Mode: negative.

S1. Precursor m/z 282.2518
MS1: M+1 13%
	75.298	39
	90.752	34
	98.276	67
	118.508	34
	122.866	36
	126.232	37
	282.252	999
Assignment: Ion formula probably C18H33O2-. The selected precursor is its M+1 isotope peak. Elutes at 5.4 min. Energy setting: 25.

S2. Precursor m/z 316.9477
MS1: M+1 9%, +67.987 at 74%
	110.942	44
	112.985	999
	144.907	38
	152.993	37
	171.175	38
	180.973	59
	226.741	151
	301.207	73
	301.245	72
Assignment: Reads as inorganic or metal-containing ion. Elutes at 5.5 min. Energy setting: 25.

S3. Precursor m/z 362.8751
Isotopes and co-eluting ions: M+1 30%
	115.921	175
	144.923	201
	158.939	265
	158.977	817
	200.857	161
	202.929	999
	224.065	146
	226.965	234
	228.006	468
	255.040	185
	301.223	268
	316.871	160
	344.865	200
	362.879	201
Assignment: Reads as inorganic or metal-containing ion. Elutes at 5.5 min. Energy setting: 25.

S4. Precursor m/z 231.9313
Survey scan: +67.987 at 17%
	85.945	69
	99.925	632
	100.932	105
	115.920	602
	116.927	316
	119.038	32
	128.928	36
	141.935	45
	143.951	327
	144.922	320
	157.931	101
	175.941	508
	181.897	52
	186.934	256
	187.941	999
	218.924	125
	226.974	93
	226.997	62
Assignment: Reads as inorganic or metal-containing ion. Elutes at 5.5 min. Energy setting: 25.

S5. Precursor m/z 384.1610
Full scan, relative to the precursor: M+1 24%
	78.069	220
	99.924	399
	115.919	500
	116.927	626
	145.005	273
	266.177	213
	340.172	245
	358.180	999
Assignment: Likely iron adduct ion: FeC18H32O5-. Elutes at 5.5 min. Energy setting: 25.

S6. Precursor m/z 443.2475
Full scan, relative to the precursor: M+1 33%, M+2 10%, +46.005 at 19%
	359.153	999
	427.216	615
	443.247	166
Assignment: Ion formula probably C23H39O6S-. This ion alone may not settle the call. Elutes at 5.5 min. Energy setting: 25.
Annotated peaks: 359.153 = C17H27O6S- loss of C6H12; 427.216 = C22H35O6S- loss of CH4; 443.247 = precursor

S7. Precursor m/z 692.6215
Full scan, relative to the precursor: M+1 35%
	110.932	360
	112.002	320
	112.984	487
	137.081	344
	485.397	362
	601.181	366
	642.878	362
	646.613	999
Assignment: Ion formula probably C43H82NO5-. This scan alone may not settle the call. Some main peaks are unassigned, so the spectrum may be mixed. Elutes at 5.5 min. Energy setting: 25.

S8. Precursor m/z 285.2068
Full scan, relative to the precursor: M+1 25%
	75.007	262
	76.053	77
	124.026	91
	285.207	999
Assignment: Ion formula probably C16H29O4-. Elutes at 5.5 min. Energy setting: 25.

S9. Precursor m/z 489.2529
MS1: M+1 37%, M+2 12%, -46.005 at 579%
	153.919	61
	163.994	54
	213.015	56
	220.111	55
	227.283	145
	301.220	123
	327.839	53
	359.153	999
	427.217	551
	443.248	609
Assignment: Ion formula probably C24H41O8S-. This scan alone may not settle the call. Elutes at 5.5 min. Energy setting: 25.

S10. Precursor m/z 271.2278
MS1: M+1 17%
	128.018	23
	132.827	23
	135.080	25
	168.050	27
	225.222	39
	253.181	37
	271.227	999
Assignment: The ion is C16H31O3-. Elutes at 5.5 min. Energy setting: 25.

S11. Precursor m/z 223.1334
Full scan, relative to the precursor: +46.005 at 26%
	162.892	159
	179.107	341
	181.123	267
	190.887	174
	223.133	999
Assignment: Ion formula probably C13H19O3-. This scan alone may not settle the call. Elutes at 5.5 min. Energy setting: 25.
Annotated peaks: 179.107 = C11H15O2- loss of C2H4O; 181.123 = C11H17O2- loss of C2H2O; 223.133 = precursor

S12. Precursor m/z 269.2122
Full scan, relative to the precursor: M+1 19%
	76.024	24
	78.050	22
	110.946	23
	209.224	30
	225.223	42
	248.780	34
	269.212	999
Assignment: Ion formula probably C16H29O3-. Elutes at 5.6 min. Energy setting: 25.

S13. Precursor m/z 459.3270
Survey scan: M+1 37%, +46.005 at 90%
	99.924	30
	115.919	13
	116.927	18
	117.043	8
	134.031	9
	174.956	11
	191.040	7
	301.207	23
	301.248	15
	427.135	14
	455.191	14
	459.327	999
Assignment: Ion formula probably C32H43O2-. This ion alone may not settle the call. Elutes at 5.6 min. Energy setting: 25.

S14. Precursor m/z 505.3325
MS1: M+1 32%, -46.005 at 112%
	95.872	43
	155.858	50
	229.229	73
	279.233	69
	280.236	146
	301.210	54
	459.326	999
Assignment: The ion is C33H45O4-. This scan alone may not settle the call. Elutes at 5.6 min. Energy setting: 25.
Annotated peaks: 279.233 = C18H31O2-; 459.326 = C32H43O2- loss of CH2O2

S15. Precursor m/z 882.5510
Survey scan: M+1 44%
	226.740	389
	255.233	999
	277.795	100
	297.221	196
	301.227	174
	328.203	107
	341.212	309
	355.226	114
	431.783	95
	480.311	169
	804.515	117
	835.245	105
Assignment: Likely the lipid PC 38:6;O2 (C46H80NO10P, [M+HCOO]-). Elutes at 5.6 min. Energy setting: 25.
Annotated peaks: 255.233 = C16H31O2-; 297.221 = C14H34O4P-; 341.212 = C22H29O3-; 355.226 = C16H36O6P-; 480.311 = C30H42NO4-; 804.515 = C42H77O12P-•

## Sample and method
Source: Mus musculus
Acquired on: Thermo Q Exactive Plus Orbitrap
Preparation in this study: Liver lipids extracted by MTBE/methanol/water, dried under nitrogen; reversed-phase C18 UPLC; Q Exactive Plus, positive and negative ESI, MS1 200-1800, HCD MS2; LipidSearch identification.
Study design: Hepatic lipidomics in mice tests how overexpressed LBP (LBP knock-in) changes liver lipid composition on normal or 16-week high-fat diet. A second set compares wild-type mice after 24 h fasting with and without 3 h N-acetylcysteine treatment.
Treatment: 24 h fasting, no NAC
Material: liver
Method: negative mode, reversed phase C18
Genotype: wild type
Dataset: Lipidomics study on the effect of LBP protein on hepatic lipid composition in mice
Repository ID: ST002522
